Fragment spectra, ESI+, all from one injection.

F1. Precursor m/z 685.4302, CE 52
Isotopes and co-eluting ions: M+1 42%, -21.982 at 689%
Dominant (> 50 %): [383.137	439.199	495.261]
Major (15–50 %): [119.084 [C9H11+]	147.115	181.024	269.009	327.074	328.077	337.020	384.140	440.202	441.206	496.264]
Result: Likely Tris(2,4-di-tert-butylphenyl)phosphate, CC(C)(C)c1ccc(OP(=O)(Oc2ccc(C(C)(C)C)cc2C(C)(C)C)Oc2ccc(C(C)(C)C)cc2C(C)(C)C)c(C(C)(C)C)c1 (C42H63O4P, [M+Na]+). Class: Organic phosphoric acids and derivatives. This ion alone may not settle the call. Estimated probability 0.77. RT 1.0 min.

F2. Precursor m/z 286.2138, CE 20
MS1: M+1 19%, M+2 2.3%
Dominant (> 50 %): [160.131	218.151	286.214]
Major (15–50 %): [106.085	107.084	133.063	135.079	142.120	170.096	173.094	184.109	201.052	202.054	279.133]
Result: Ion formula probably C19H28NO+. Some main peaks are unassigned, so the spectrum may be mixed. RT 1.2 min.

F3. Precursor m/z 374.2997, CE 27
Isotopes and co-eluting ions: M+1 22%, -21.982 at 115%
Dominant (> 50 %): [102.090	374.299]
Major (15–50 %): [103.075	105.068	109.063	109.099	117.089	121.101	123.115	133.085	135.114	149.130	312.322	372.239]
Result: Fragments with one fitting formula: 133.085 C6H13O3+, 123.115 C9H15+, 105.068 C8H9+. RT 1.1 min.

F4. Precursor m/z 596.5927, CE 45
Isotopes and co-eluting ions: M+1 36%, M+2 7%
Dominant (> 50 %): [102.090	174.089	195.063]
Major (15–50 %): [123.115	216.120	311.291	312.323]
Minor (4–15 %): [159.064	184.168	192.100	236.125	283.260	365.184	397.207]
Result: Ion formula probably C38H78NO3+. The call may need more than this one scan. Some main peaks are unassigned, so the spectrum may be mixed. RT 1.0 min.

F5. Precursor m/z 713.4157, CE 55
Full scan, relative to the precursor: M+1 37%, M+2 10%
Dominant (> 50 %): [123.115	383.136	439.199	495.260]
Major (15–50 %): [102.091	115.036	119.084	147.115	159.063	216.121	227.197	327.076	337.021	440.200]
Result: Fragments with one fitting formula: 147.115 C11H15+, 123.115 C9H15+, 102.091 C5H12NO+. RT 1.0 min.

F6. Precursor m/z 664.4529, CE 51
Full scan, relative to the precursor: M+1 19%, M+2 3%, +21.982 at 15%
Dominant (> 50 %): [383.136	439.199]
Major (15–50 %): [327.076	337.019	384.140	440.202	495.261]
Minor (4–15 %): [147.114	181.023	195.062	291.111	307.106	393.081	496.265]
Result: Likely Tris(2,4-di-tert-butylphenyl)phosphate, CC(C)(C)c1ccc(OP(=O)(Oc2ccc(C(C)(C)C)cc2C(C)(C)C)Oc2ccc(C(C)(C)C)cc2C(C)(C)C)c(C(C)(C)C)c1 (C42H63O4P, [M+H]+). Class: Organic phosphoric acids and derivatives. What was isolated is the M+1 isotope of that ion. Estimated probability 0.77. RT 1.0 min.

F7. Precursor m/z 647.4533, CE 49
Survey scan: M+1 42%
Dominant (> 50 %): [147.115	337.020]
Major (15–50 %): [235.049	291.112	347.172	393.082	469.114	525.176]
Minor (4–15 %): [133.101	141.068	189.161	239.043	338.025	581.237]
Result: Ion formula probably C42H64O3P+. The call may need more than this one scan. Some main peaks are unassigned, so the spectrum may be mixed. RT 1.0 min.

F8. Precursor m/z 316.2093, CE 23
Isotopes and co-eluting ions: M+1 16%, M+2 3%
Dominant (> 50 %): [102.090 [C5H12NO+]]
Major (15–50 %): [123.115 [C9H15+]	216.121 [C10H18NO4+]]
Minor (4–15 %): [103.093	109.064 [C7H9O+]	115.037	159.063 [C7H11O4+]	176.089	316.208 [C16H30NO5+ (precursor)]]
Trace (≤ 4 %): [107.085	109.100	217.122	256.260]
Result: Ion C16H30NO5+, likely [M+H]+ of C16H29NO5; structure open. Estimated probability 0.87. RT 1.1 min.
Structure candidates for C16H29NO5 [M+H]+, most likely first: COC(=O)CCC(=O)OCCN1C(C)(C)CC(O)CC1(C)C, p=0.06; CC1(C)CC(OC(=O)CCCC(=O)O)CC(C)(C)N1CCO (in silico), p=0.03; COC(=O)CCC(=O)OC1CC(C)(C)N(CCO)C(C)(C)C1 (in silico), p=0.03; something else, p=0.88

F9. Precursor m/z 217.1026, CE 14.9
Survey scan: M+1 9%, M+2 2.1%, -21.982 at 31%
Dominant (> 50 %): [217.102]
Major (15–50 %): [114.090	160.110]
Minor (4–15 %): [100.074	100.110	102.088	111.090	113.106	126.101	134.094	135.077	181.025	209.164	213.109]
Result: Fragments with one fitting formula: 111.090 C6H11N2+. RT 1.3 min.

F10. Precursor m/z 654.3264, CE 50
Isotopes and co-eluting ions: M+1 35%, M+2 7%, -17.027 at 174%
Dominant (> 50 %): [337.020 [C11H15O8P2+]	383.137 [C15H29O7P2+]	439.199	495.262]
Major (15–50 %): [147.115 [C11H15+]	291.111	327.075	393.083 [C15H23O8P2+]]
Minor (4–15 %): [163.014 [C5H8O4P+]	235.049 [C12H12O3P+]	347.173	440.202	496.263	525.175 [C25H35O8P2+]]
Result: Ion formula probably C33H54NO8P2+. This ion alone may not settle the call. Estimated probability 0.69. RT 1.0 min.

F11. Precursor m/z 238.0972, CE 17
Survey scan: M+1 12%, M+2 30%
Dominant (> 50 %): [125.013 [C7H6Cl+]]
Major (15–50 %): [124.085	127.011	142.157	163.029 [C10H8Cl+ loss of C3H9NO]	179.060 [C11H12Cl+ loss of C2H5NO]	181.057	207.055 [C12H12ClO+ loss of CH5N]	220.087 [C13H15ClN+ loss of H2O]	222.083	235.058]
Minor (4–15 %): [154.022	233.162	238.096 [C13H17ClNO+ (precursor)]]
Result: Tentatively Ketamine, CNC1(c2ccccc2Cl)CCCCC1=O (C13H16ClNO, [M+H]+). Class: Benzene and substituted derivatives. Estimated probability 0.58. RT 1.1 min.
Structure candidates for C13H16ClNO [M+H]+, most likely first: Ketamine, CNC1(c2ccccc2Cl)CCCCC1=O, p=0.58; something else, p=0.42

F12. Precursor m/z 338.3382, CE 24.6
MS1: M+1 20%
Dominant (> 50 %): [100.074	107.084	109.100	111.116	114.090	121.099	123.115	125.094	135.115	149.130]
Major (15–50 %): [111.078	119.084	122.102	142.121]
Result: A weak lead: FA 22:1 amide, C22H43NO, [M+H]+. Some main peaks are unassigned, so the spectrum may be mixed. RT 1.0 min.

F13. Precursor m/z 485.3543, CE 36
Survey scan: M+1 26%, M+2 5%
Dominant (> 50 %): [102.090 [C5H12NO+]]
Major (15–50 %): [119.084 [C9H11+]	184.167 [C11H22NO+]]
Minor (4–15 %): [123.115	128.106 [C7H14NO+]	437.191	485.353 [C26H49N2O6+ (precursor)]]
Trace (≤ 4 %): [103.094	105.068	124.118	185.171	202.104	302.193	385.268]
Result: Tentatively CC1(C)CC(OC(=O)CCC(=O)OC2CC(C)(C)N(CCO)C(C)(C)C2)CC(C)(C)N1CCO or a related isomer (C26H48N2O6, [M+H]+). Estimated probability 0.52. RT 1.1 min.
Structure candidates for C26H48N2O6 [M+H]+, most likely first: CC1(C)CC(OC(=O)CCC(=O)OC2CC(C)(C)N(CCO)C(C)(C)C2)CC(C)(C)N1CCO, p=0.40; CCON1C(C)(C)CC(OC(=O)CCC(=O)OC2CC(C)(C)N(OCC)C(C)(C)C2)CC1(C)C, p=0.04; something else, p=0.56

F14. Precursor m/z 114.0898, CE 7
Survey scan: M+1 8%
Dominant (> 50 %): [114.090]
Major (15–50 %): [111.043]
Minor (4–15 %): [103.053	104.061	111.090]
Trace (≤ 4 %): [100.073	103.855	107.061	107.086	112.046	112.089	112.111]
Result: Not annotated. RT 1.2 min.

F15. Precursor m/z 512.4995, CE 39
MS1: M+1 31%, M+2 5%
Dominant (> 50 %): [256.261 [C16H34NO+]	283.261 [C18H35O2+]]
Major (15–50 %): [102.090 [C5H12NO+]	284.264]
Minor (4–15 %): [228.230 [C14H30NO+]	257.264	274.272 [C16H36NO2+]	311.291 [C20H39O2+]]
Trace (≤ 4 %): [285.266	512.499 [C32H66NO3+ (precursor)]]
Result: Ion formula probably C32H66NO3+. A better scan would help confirm this. Estimated probability 0.90. RT 1.0 min.

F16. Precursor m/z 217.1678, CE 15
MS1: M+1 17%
Dominant (> 50 %): [217.168 [C14H21N2+ (precursor)]]
Major (15–50 %): [160.111 [C11H14N+ loss of C3H7N]]
Minor (4–15 %): [102.090	106.084	123.115 [C9H15+ loss of C5H6N2]	134.095 [C9H12N+ loss of C5H9N]	146.093	158.062	161.114]
Trace (≤ 4 %): [109.099	111.090 [C6H11N2+]	173.095	200.199	211.141]
Result: Ion formula probably C14H21N2+. A better scan would help confirm this. Estimated probability 0.82. RT 1.2 min.

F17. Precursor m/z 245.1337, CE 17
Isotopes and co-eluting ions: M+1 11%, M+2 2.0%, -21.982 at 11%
Dominant (> 50 %): [102.090 [C5H12NO+]	106.084	245.133 [C8H17N6O3+ (precursor)]]
Major (15–50 %): [123.115	124.085 [C6H10N3+]	142.158	241.146	242.283]
Minor (4–15 %): [108.044	146.116	181.023	223.974	224.120	239.127]
Result: Ion formula probably C8H17N6O3+. This ion alone may not settle the call. Estimated probability 0.80. RT 1.2 min.

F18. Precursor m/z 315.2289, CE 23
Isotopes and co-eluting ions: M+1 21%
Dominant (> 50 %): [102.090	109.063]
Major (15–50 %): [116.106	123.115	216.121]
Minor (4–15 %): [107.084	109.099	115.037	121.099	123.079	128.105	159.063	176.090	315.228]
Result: Ion formula probably C21H31O2+. Some main peaks are unassigned, so the spectrum may be mixed. RT 1.0 min.

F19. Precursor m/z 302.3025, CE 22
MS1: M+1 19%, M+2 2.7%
Dominant (> 50 %): [302.303 [C18H40NO2+ (precursor)]]
Major (15–50 %): [102.091	106.085]
Minor (4–15 %): [123.115 [C9H15+]	284.291 [C18H38NO+ loss of H2O]]
Trace (≤ 4 %): [107.085 [C8H11+]	128.106	133.063	159.063	160.132 [C8H18NO2+]	184.109	212.102	216.120	285.295]
Result: The ion is C18H40NO2+. A better scan would help confirm this. Estimated probability 0.98. RT 1.1 min.

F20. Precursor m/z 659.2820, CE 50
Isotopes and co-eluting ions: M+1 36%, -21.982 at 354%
Dominant (> 50 %): [383.137	439.199	495.262]
Major (15–50 %): [147.115 [C11H15+]	327.075	337.020	384.140	440.202	496.264]
Minor (4–15 %): [102.090	123.115 [C9H15+]	195.063 [C10H11O4+]	251.043	393.082]
Result: Ion formula probably C33H50NaO8P2+. This ion alone may not settle the call. Estimated probability 0.69. RT 1.0 min.

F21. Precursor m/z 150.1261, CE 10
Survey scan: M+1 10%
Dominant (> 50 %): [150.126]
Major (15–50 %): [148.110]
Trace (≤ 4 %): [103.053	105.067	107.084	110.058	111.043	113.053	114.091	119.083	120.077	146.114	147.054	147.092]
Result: The ion is C10H16N+. A better scan would help confirm this. RT 1.1 min.

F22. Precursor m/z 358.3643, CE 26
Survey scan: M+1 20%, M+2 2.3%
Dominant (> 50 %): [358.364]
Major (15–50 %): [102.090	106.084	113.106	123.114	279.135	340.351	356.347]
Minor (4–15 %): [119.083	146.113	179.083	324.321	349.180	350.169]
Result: Ion formula probably C22H48NO2+. The call may need more than this one scan. Some main peaks are unassigned, so the spectrum may be mixed. RT 1.2 min.

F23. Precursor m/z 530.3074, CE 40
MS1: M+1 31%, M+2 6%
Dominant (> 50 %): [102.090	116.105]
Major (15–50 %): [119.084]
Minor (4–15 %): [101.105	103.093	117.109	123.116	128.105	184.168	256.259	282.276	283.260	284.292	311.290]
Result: Tentative formulas, best first: C30H44NO7+ 0.68. Assuming C30H44NO7+: fragment formulas: 311.290 C20H39O2+, 284.292 C18H38NO+, 283.260 C18H35O2+, 282.276 C18H36NO+, 184.168 C11H22NO+, 128.105 C7H14NO+, 123.116 C9H15+, 119.084 C9H11+, 116.105 C6H14NO+, 102.090 C5H12NO+. RT 1.2 min.

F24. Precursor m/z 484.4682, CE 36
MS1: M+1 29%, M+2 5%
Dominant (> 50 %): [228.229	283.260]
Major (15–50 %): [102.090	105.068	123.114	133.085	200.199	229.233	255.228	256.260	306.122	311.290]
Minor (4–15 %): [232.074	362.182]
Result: Tentative formulas, best first: C30H62NO3+ 0.65. Top candidate: [M+H]+ of C30H61NO3. Assuming C30H62NO3+: main product ions: 283.260 C18H35O2+, 228.229 C14H30NO+, 200.199 C12H26NO+, 105.068 C8H9+, 102.090 C5H12NO+. RT 1.0 min.

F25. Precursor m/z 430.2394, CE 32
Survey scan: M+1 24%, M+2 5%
Dominant (> 50 %): [102.090 [C5H12NO+]	123.115 [C9H15+]	159.063 [C7H11O4+]	165.089	216.121 [C10H18NO4+]]
Major (15–50 %): [115.038 [C5H7O3+]	119.085 [C9H11+]	133.084 [C6H13O3+]	166.093	200.198	227.196	283.258	340.316	423.464]
Result: Likely COC(=O)CCC(=O)OCCN1C(C)(C)CC(OC(=O)CCC(=O)OC)CC1(C)C (C21H35NO8, [M+H]+). A better scan would help confirm this. Estimated probability 0.73. RT 1.0 min.
Structure candidates for C21H35NO8 [M+H]+, most likely first: COC(=O)CCC(=O)OCCN1C(C)(C)CC(OC(=O)CCC(=O)OC)CC1(C)C, p=0.73; something else, p=0.27

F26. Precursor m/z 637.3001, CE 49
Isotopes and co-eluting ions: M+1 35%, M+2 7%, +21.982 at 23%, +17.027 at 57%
Dominant (> 50 %): [147.115 [C11H15+]	337.020 [C11H15O8P2+]]
Major (15–50 %): [102.090	141.068 [C11H9+]	239.044	311.291 [C20H39O2+]	338.339	347.173	393.082 [C15H23O8P2+]	525.175 [C25H35O8P2+]]
Minor (4–15 %): [163.014 [C5H8O4P+]	235.051	291.111	338.024]
Result: Ion formula probably C33H51O8P2+. Estimated probability 0.70. RT 1.0 min.
Structure candidates for C33H50O8P2 [M+H]+, most likely first: CC(C)(C)c1ccc(OP2(=O)OCC3(CO2)COP(=O)(Oc2ccc(C(C)(C)C)cc2C(C)(C)C)OC3)c(C(C)(C)C)c1, p=0.15; CC(C)(C)c1cccc(C(C)(C)C)c1OP1(=O)OCC2(CO1)COP(=O)(Oc1c(C(C)(C)C)cccc1C(C)(C)C)OC2 (in silico), p=0.07; something else, p=0.78

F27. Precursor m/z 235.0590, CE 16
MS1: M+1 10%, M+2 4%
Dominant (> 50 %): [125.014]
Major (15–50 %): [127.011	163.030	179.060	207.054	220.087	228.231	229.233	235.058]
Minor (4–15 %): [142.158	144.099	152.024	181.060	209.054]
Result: Not annotated. RT 1.1 min.

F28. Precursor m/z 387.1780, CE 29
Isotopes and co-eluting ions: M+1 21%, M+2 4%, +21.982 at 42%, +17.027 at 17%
Dominant (> 50 %): [105.068 [C8H9+]]
Major (15–50 %): [102.090	119.084 [C9H11+]	294.313]
Minor (4–15 %): [106.071	113.106	119.048 [C8H7O+]	133.084	175.011	295.316	296.328]
Trace (≤ 4 %): [121.063	123.116	202.106]
Result: Ion C22H27O6+, likely [M+H]+ of C22H26O6; structure open. Class: Dioxanes. Estimated probability 0.75. RT 1.2 min.
Structure candidates for C22H26O6 [M+H]+, most likely first: Cc1ccc(C2OC3COC(c4ccc(C)cc4)OC3C(C(O)CO)O2)cc1, p=0.38; Cc1cccc(C2OC3COC(c4cccc(C)c4)OC3C(C(O)CO)O2)c1, p=0.10; Cc1ccc(C2OC3COC(c4ccccc4C)OC3C(C(O)CO)O2)cc1, p=0.07; something else, p=0.45

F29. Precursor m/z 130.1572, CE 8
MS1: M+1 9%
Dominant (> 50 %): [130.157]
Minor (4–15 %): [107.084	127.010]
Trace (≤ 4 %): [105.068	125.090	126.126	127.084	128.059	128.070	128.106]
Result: No annotation. RT 1.1 min.

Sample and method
Organism: Homo sapiens
Instrument: Agilent 6550 QTOF
Sample metadata: method: HILIC positive mode; material: follicular fluid; fertility status: Control; sample source: Follicular fluid
Project: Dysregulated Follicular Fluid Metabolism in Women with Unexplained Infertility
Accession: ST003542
